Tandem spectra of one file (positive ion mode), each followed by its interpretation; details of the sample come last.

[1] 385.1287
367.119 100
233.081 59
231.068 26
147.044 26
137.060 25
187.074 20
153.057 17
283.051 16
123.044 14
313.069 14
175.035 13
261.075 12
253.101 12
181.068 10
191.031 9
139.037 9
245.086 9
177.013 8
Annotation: Tentative composition C21H21O7+. RT 5.0 min.
Assigned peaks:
123.044 C7H7O2+
137.060 C8H9O2+
147.044 C9H7O2+
233.081 C13H13O4+
253.101 C20H13+
261.075 C14H13O5+
313.069 C17H13O6+ loss of C4H8O
367.119 C21H19O6+ loss of H2O

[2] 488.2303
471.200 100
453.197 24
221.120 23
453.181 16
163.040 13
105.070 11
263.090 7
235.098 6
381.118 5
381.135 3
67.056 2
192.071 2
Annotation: Tentative composition C26H34NO8+. RT 5.4 min.
Assigned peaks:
105.070 C8H9+
163.040 C9H7O3+
235.098 C13H15O4+
263.090 C14H15O5+
471.200 C26H31O8+ loss of NH3

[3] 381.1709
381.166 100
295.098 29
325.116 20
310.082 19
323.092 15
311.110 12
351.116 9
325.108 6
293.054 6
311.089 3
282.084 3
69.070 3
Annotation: Precursor loses C4H8 to 325.108. Fragments with one fitting formula: 69.070 C5H9+. Formula: undetermined. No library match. RT 5.4 min.

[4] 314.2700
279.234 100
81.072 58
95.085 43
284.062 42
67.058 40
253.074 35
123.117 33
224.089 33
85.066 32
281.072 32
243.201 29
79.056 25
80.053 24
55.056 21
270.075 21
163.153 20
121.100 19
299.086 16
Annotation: Tentative composition C18H36NO3+. Some main peaks are unassigned, so the spectrum may be mixed. RT 5.0 min.

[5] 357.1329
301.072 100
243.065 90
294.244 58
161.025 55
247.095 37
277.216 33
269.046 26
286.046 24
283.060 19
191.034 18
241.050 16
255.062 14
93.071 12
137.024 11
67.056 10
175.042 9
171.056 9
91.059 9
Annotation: Likely formula C20H20O6 ([M+H]+, ion C20H21O6+). RT 5.3 min.
Assigned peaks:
93.071 C7H9+
137.024 C7H5O3+
161.025 C9H5O3+
191.034 C10H7O4+
241.050 C14H9O4+
243.065 C14H11O4+
247.095 C14H15O4+
269.046 C15H9O5+ loss of C5H12O
283.060 C16H11O5+ loss of C4H10O
301.072 C16H13O6+ loss of C4H8
Possible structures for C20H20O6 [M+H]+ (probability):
Licofuranone, COc1c(CC=C(C)C)c(O)cc(O)c1C1Oc2cc(O)ccc2C1=O: 13%
none of these: 87%

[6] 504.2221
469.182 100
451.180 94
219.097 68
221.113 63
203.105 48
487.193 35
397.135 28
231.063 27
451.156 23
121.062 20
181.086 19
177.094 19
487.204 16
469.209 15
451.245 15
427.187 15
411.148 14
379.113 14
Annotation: Tentative composition C26H34NO9+. RT 5.0 min.
Assigned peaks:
181.086 C10H13O3+
203.105 C13H15O2+
411.148 C23H23O7+ loss of C3H11NO2
469.182 C26H29O8+ loss of H2O + NH3
487.193 C26H31O9+ loss of NH3

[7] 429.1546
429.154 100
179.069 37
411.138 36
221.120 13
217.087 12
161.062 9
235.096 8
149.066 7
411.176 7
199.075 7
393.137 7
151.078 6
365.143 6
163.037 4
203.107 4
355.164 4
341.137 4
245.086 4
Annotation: Tentative composition C23H25O8+. RT 4.7 min.

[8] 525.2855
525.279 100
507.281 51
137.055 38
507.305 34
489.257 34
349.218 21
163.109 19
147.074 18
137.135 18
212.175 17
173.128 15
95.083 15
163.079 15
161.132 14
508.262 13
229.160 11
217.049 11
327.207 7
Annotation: Precursor loses NH3 to 508.262. Formula: undetermined. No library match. RT 5.0 min.

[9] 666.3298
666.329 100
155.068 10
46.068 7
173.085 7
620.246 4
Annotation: Tentative composition C38H44N5O6+. RT 5.0 min.

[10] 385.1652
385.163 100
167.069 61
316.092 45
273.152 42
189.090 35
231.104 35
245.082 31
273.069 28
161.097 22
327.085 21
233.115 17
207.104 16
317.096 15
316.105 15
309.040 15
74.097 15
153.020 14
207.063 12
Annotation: Tentative composition C22H25O6+. RT 5.3 min.
Assigned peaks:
161.097 C11H13O+
167.069 C9H11O3+
189.090 C12H13O2+
231.104 C14H15O3+
233.115 C14H17O3+
245.082 C14H13O4+
327.085 C18H15O6+ loss of C4H10
385.163 C22H25O6+ (precursor)

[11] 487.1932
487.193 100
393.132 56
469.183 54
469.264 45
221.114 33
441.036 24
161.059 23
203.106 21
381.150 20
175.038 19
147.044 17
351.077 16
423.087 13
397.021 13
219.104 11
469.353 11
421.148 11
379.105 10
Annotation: Precursor loses H2O to 469.183. Formula: undetermined. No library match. RT 4.5 min.

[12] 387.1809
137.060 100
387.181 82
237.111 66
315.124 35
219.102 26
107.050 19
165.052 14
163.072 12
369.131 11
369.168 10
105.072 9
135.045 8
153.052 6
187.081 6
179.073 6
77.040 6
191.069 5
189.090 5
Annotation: Likely formula C22H26O6 ([M+H]+, ion C22H27O6+). RT 5.1 min.
Assigned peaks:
107.050 C7H7O+
135.045 C8H7O2+
137.060 C8H9O2+
189.090 C12H13O2+
191.069 C11H11O3+
219.102 C13H15O3+
237.111 C13H17O4+
315.124 C18H19O5+ loss of C4H8O
369.168 C22H25O5+ loss of H2O
387.181 C22H27O6+ (precursor)

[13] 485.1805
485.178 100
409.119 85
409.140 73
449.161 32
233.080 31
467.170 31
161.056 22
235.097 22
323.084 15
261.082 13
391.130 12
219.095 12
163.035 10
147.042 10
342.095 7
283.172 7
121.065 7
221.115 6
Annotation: Precursor loses H2O to 467.170, 2 H2O to 449.161. Formula: undetermined. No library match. RT 4.9 min.

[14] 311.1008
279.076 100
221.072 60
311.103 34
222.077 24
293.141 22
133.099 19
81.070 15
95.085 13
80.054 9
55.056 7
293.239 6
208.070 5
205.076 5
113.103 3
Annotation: Precursor loses CH4O to 279.076. Fragments with one fitting formula: 81.070 C6H9+. Formula: undetermined. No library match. RT 4.4 min.

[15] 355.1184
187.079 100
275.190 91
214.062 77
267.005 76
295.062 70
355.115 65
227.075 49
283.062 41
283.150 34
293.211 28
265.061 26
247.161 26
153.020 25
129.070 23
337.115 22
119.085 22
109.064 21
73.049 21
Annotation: Fragments with one fitting formula: 129.070 C10H9+. Formula: undetermined. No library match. RT 5.0 min.

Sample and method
Source given for the study: unidentified soil organisms
Instrument: TripleTOF 5600
Material: soil
Method: positive mode, TripleTOF 5600
Project: Nitrogen deposition soil samples
Keywords: untargeted soil metabolomics
MassIVE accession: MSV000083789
